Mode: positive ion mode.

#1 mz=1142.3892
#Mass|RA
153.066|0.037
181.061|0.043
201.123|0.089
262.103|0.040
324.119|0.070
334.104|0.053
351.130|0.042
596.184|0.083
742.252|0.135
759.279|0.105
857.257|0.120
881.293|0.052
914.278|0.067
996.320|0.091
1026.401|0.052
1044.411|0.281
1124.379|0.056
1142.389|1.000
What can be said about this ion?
Losses from the precursor: H2O to 1124.379, H3PO4 to 1044.411. By mass alone: 153.066 C7H9N2O2+. Eluted at 4.8 min.

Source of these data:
Species: Escherichia coli
Mass spectrometer: Orbitrap Fusion Lumos
Study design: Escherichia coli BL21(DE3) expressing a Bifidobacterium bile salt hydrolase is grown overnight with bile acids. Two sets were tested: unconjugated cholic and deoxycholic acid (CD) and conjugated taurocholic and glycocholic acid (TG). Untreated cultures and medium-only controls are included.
Preparation in this study: Culture extracted with methanol-water (4:1); reverse phase C18 LC-MS/MS, positive electrospray, Orbitrap Fusion Lumos.
Genotype: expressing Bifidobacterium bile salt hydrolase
Treatment: untreated
Bile acid set: conjugated (TG)
Method: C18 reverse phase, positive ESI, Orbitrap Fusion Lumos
Extract: methanol-water (4:1)
Strain: BL21(DE3)
Material: bacterial culture
Title: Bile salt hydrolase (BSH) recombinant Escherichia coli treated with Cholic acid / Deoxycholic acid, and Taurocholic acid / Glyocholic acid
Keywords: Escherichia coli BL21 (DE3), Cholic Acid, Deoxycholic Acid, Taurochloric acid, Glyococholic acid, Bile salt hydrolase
